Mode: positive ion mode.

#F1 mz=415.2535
371.2259; 8 <C16H35O9+ (C2H4O lost)> | 360.1040; 6 | 291.0534; 4 | 179.8751; 4 | 177.1129; 10 <C8H17O4+ from *CCOCCOCCOCCO> | 147.0648; 5 <C6H11O4+> | 133.0858; 54 <C6H13O3+ from *CCOCCOCCO> | 119.8678; 4 | 112.0129; 4 | 111.0265; 4 | 89.0599; 100 <C4H9O2+ from *CCOCCO> | 87.0444; 7 <C4H7O2+> | 74.0455; 4 | 73.0288; 10 <C3H5O2+> | 62.0573; 4 | 61.9306; 4
-> [M+H]+ of C18H38O10, probably Nonaethylene glycol, OCCOCCOCCOCCOCCOCCOCCOCCOCCO. A better scan would help confirm this. (p = 0.80). RT = 8 s.
Chance of each structure for C18H38O10 [M+H]+: 0.80 Nonaethylene glycol, OCCOCCOCCOCCOCCOCCOCCOCCOCCO; 0.20 not listed

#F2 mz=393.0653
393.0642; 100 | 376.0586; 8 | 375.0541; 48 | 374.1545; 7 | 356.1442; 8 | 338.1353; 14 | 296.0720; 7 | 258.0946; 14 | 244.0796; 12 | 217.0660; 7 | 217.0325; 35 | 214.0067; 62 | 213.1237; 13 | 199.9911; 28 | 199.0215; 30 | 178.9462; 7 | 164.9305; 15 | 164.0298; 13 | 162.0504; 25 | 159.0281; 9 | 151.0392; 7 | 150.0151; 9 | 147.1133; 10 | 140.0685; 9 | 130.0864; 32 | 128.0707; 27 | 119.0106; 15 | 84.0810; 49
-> Neutral losses: H2O to 375.0541, C6H8O6 to 217.0325. Small ions: 84.0810 C5H10N+. RT = 17 s

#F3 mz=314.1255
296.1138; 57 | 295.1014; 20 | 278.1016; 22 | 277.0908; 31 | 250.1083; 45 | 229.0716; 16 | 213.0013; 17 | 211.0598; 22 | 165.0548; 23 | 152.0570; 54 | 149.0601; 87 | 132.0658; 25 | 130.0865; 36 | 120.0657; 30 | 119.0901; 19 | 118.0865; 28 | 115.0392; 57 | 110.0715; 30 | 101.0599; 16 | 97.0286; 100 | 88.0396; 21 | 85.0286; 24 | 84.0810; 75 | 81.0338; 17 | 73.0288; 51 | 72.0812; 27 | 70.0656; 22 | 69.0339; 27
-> Neutral losses: H2O to 296.1138. Small ions: 132.0658 C5H10NO3+, 120.0657 C4H10NO3+, 118.0865 C5H12NO2+, 115.0392 C5H7O3+, 88.0396 C3H6NO2+, 85.0286 C4H5O2+, 84.0810 C5H10N+, 81.0338 C5H5O+, 73.0288 C3H5O2+, 72.0812 C4H10N+, 70.0656 C4H8N+, 69.0339 C4H5O+. Ranked ion formulas (unconfirmed): C14H20NO7+ 0.39. RT = 20 s

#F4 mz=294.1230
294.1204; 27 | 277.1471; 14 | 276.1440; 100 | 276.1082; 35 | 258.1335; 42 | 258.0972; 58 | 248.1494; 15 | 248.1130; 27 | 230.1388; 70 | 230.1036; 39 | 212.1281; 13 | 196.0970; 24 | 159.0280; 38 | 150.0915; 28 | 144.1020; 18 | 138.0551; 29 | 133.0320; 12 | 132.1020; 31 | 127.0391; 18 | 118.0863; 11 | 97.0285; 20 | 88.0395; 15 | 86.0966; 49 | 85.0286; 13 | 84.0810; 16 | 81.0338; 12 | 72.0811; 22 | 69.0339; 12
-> Small ions: 118.0863 C5H12NO2+, 88.0395 C3H6NO2+, 86.0966 C5H12N+, 85.0286 C4H5O2+, 84.0810 C5H10N+, 72.0811 C4H10N+, 69.0339 C4H5O+. RT = 21 s

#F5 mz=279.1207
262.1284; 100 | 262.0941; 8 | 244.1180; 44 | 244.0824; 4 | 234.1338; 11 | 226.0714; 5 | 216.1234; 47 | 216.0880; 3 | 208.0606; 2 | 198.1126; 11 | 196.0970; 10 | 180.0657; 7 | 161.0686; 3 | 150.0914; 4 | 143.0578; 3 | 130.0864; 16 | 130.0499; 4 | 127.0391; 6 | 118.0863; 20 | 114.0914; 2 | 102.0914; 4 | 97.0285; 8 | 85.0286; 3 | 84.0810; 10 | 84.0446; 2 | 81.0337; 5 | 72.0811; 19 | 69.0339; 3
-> Small ions: 118.0863 C5H12NO2+, 84.0810 C5H10N+, 72.0811 C4H10N+. RT = 21 s

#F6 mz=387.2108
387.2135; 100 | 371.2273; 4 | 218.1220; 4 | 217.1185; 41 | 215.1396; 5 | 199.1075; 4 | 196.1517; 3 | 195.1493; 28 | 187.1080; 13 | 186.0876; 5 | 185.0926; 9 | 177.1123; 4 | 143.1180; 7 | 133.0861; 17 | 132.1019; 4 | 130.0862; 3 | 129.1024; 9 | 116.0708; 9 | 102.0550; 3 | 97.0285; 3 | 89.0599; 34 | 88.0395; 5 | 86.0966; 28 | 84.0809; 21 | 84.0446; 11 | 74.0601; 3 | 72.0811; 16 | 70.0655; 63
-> Small ions: 116.0708 C5H10NO2+, 102.0550 C4H8NO2+, 89.0599 C4H9O2+, 88.0395 C3H6NO2+, 86.0966 C5H12N+, 84.0809 C5H10N+, 84.0446 C4H6NO+, 72.0811 C4H10N+, 70.0655 C4H8N+. RT = 40 s

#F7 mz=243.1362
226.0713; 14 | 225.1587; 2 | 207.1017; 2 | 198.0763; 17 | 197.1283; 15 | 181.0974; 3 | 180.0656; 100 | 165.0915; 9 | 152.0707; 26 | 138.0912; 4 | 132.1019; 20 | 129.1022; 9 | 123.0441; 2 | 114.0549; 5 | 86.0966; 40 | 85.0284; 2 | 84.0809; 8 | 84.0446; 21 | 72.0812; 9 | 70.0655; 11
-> Small ions: 86.0966 C5H12N+, 84.0809 C5H10N+, 72.0812 C4H10N+, 70.0655 C4H8N+. RT = 46 s

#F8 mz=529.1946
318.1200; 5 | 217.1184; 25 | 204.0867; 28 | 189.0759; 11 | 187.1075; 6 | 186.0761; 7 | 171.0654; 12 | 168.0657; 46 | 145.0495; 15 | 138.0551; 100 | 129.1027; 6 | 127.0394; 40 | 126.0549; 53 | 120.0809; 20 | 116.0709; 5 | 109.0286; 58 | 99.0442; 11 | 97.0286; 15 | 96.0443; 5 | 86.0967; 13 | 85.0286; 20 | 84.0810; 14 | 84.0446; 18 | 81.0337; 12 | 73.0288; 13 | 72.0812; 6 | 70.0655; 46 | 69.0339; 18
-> Small ions: 129.1027 C6H13N2O+, 127.0394 C6H7O3+, 120.0809 C8H10N+, 116.0709 C5H10NO2+, 86.0967 C5H12N+, 85.0286 C4H5O2+, 84.0810 C5H10N+, 84.0446 C4H6NO+, 73.0288 C3H5O2+, 72.0812 C4H10N+, 70.0655 C4H8N+, 69.0339 C4H5O+. RT = 90 s

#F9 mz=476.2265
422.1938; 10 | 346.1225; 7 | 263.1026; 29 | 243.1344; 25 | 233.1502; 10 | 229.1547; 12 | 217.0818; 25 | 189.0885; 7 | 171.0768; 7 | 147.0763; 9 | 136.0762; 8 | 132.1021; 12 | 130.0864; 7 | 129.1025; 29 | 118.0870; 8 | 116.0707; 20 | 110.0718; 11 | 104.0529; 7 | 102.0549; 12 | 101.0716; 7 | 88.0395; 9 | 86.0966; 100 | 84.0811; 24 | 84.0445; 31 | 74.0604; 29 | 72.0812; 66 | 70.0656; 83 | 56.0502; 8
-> Neutral losses: 3 H2O to 422.1938. Small ions: 147.0763 C5H11N2O3+, 136.0762 C8H10NO+, 118.0870 C5H12NO2+, 116.0707 C5H10NO2+, 102.0549 C4H8NO2+, 101.0716 C4H9N2O+, 88.0395 C3H6NO2+, 86.0966 C5H12N+, 84.0811 C5H10N+, 84.0445 C4H6NO+, 74.0604 C3H8NO+, 72.0812 C4H10N+, 70.0656 C4H8N+, 56.0502 C3H6N+. RT = 91 s

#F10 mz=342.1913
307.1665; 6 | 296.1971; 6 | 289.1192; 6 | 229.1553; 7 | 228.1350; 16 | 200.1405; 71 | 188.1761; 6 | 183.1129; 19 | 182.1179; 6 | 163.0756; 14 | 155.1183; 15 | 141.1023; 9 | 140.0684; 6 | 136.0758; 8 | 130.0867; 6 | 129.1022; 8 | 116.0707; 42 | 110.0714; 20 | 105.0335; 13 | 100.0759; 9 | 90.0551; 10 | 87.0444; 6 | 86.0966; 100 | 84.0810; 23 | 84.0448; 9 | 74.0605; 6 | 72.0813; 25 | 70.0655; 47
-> Small ions: 155.1183 C8H15N2O+, 130.0867 C6H12NO2+, 116.0707 C5H10NO2+, 90.0551 C3H8NO2+, 87.0444 C4H7O2+, 86.0966 C5H12N+, 84.0810 C5H10N+, 84.0448 C4H6NO+, 74.0605 C3H8NO+, 72.0813 C4H10N+, 70.0655 C4H8N+. RT = 97 s

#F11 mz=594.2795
326.1709; 11 <C15H24N3O5+> | 325.1871; 9 | 308.1594; 10 <C15H22N3O4+> | 269.1129; 3 | 266.1501; 4 | 249.1595; 3 | 213.0871; 14 <C9H13N2O4+> | 212.1032; 4 | 201.1250; 3 | 196.0611; 4 | 187.1075; 3 | 185.0923; 9 <C8H13N2O3+> | 183.1491; 4 | 136.0757; 24 <C8H10NO+> | 130.0493; 3 | 129.1021; 4 <C6H13N2O+> | 125.0715; 5 <C6H9N2O+> | 120.0811; 9 <C8H10N+> | 116.0707; 9 <C5H10NO2+> | 110.0714; 5 <C5H8N3+> | 102.0549; 4 <C4H8NO2+> | 87.0999; 8 | 86.0966; 100 <C5H12N+> | 84.0809; 13 <C5H10N+> | 84.0444; 10 <C4H6NO+> | 72.0811; 14 <C4H10N+> | 70.0655; 38 <C4H8N+> | 69.0703; 3
-> Best ion formula, uncertain: C27H40N5O10+. A better scan would help confirm this. (p = 0.51). RT = 111 s

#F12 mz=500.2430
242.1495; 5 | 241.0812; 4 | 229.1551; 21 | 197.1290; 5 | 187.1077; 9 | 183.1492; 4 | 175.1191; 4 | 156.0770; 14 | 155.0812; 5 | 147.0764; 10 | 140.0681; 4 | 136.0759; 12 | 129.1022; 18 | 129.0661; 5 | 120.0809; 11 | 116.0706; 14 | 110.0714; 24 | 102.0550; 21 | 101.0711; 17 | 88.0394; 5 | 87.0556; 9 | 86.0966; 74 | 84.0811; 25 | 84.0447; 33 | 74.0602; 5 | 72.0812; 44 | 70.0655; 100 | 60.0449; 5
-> Small ions: 147.0764 C5H11N2O3+, 129.0661 C5H9N2O2+, 120.0809 C8H10N+, 116.0706 C5H10NO2+, 102.0550 C4H8NO2+, 101.0711 C4H9N2O+, 87.0556 C3H7N2O+, 86.0966 C5H12N+, 84.0811 C5H10N+, 84.0447 C4H6NO+, 72.0812 C4H10N+, 70.0655 C4H8N+. RT = 112 s

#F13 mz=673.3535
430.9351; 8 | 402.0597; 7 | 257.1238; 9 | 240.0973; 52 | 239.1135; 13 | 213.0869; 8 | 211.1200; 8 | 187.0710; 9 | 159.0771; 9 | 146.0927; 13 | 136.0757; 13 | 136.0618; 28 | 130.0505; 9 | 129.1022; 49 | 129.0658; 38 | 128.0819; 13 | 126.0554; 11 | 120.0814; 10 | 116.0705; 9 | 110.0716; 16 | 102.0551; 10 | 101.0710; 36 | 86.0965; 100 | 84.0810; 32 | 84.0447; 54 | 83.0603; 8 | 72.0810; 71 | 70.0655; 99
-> Small ions: 130.0505 C5H8NO3+, 129.0658 C5H9N2O2+, 126.0554 C6H8NO2+, 120.0814 C8H10N+, 116.0705 C5H10NO2+, 102.0551 C4H8NO2+, 101.0710 C4H9N2O+, 86.0965 C5H12N+, 84.0810 C5H10N+, 84.0447 C4H6NO+, 83.0603 C4H7N2+, 72.0810 C4H10N+, 70.0655 C4H8N+. RT = 118 s

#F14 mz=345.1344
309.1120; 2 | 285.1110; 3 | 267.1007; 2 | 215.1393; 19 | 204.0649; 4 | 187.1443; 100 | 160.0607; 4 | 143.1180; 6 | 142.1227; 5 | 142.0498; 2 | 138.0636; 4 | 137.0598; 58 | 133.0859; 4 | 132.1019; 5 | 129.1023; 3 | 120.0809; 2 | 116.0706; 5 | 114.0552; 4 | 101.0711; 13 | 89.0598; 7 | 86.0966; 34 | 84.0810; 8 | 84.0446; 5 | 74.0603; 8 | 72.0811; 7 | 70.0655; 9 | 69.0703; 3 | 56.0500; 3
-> Small ions: 116.0706 C5H10NO2+, 101.0711 C4H9N2O+, 89.0598 C4H9O2+, 86.0966 C5H12N+, 84.0810 C5H10N+, 84.0446 C4H6NO+, 74.0603 C3H8NO+, 72.0811 C4H10N+, 70.0655 C4H8N+. RT = 128 s

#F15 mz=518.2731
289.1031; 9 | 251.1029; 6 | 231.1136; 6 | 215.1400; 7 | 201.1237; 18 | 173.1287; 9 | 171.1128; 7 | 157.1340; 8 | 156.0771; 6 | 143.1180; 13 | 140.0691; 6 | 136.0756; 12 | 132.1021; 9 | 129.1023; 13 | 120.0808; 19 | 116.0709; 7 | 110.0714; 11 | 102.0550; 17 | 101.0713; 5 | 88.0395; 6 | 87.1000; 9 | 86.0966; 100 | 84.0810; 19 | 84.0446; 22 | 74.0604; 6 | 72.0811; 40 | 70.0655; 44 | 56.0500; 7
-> Small ions: 157.1340 C8H17N2O+, 120.0808 C8H10N+, 116.0709 C5H10NO2+, 102.0550 C4H8NO2+, 101.0713 C4H9N2O+, 88.0395 C3H6NO2+, 86.0966 C5H12N+, 84.0810 C5H10N+, 84.0446 C4H6NO+, 74.0604 C3H8NO+, 72.0811 C4H10N+, 70.0655 C4H8N+, 56.0500 C3H6N+. RT = 134 s

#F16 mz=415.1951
415.1949; 92 <C19H28N4NaO5+ (precursor)> | 303.1140; 13 | 302.1105; 86 <C13H17N3NaO4+> | 273.1230; 41 | 256.1049; 4 <C12H15N3NaO2+> | 245.1861; 14 <C12H25N2O3+> | 202.0504; 4 <C11H8NO3+> | 185.1284; 6 <C9H17N2O2+> | 171.1128; 14 <C8H15N2O2+> | 157.1338; 4 <C8H17N2O+> | 155.0427; 43 <C4H8N2NaO3+> | 143.1179; 14 <C7H15N2O+> | 133.0860; 9 | 132.1018; 6 <C6H14NO2+> | 129.1022; 6 <C6H13N2O+> | 126.0918; 4 | 120.0808; 10 <C8H10N+> | 116.0706; 5 <C5H10NO2+> | 110.0713; 6 <C5H8N3+> | 89.0598; 18 | 87.0999; 6 | 86.0966; 100 <C5H12N+> | 84.0809; 13 <C5H10N+> | 84.0445; 8 <C4H6NO+> | 74.0604; 4 | 72.0811; 35 <C4H10N+> | 70.0655; 24 <C4H8N+> | 69.0703; 4 <C5H9+>
-> Ion C19H28N4NaO5+, likely [M+Na]+ of C19H28N4O5; structure open. (p = 0.85). RT = 148 s

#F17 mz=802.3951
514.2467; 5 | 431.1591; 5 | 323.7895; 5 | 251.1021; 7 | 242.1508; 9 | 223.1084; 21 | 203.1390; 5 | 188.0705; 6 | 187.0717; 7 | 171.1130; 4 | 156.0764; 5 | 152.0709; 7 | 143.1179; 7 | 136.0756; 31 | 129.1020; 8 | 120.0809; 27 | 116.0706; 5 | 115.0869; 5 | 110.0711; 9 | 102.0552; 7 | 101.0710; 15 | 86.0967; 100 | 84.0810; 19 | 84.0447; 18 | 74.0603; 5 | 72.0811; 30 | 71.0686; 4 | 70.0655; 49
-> Small ions: 156.0764 C6H10N3O2+, 120.0809 C8H10N+, 115.0869 C5H11N2O+, 110.0711 C5H8N3+, 102.0552 C4H8NO2+, 101.0710 C4H9N2O+, 86.0967 C5H12N+, 84.0810 C5H10N+, 84.0447 C4H6NO+, 72.0811 C4H10N+, 70.0655 C4H8N+. RT = 153 s

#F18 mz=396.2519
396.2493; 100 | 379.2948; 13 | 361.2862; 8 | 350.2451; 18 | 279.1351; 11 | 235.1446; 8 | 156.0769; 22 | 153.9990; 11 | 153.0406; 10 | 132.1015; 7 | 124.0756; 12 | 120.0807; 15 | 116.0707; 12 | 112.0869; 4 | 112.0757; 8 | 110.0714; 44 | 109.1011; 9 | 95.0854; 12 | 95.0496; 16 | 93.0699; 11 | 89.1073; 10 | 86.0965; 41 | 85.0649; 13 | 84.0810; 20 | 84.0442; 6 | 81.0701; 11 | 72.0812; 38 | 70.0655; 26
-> Neutral losses: CH2O2 to 350.2451. Small ions: 120.0807 C8H10N+, 116.0707 C5H10NO2+, 109.1011 C8H13+, 95.0854 C7H11+, 95.0496 C6H7O+, 93.0699 C7H9+, 89.1073 C4H13N2+, 86.0965 C5H12N+, 84.0810 C5H10N+, 84.0442 C4H6NO+, 81.0701 C6H9+, 72.0812 C4H10N+, 70.0655 C4H8N+. RT = 155 s

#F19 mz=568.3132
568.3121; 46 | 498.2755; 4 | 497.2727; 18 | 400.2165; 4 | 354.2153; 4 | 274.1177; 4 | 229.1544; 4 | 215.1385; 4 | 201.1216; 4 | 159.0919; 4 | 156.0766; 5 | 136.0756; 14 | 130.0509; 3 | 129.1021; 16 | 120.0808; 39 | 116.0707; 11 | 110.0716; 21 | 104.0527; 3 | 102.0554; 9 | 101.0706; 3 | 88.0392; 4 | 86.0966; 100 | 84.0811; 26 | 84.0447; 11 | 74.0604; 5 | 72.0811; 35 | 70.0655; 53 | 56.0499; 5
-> Small ions: 120.0808 C8H10N+, 116.0707 C5H10NO2+, 102.0554 C4H8NO2+, 86.0966 C5H12N+, 84.0811 C5H10N+, 84.0447 C4H6NO+, 74.0604 C3H8NO+, 72.0811 C4H10N+, 70.0655 C4H8N+, 56.0499 C3H6N+. RT = 163 s

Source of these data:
Source: Mus musculus
MS platform: Q Exactive
Study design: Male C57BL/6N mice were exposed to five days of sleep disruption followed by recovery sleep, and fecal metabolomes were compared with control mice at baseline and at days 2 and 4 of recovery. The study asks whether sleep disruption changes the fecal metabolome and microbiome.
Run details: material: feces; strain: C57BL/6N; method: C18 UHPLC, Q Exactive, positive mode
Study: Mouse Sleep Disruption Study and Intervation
Tags: Sleep Disruption
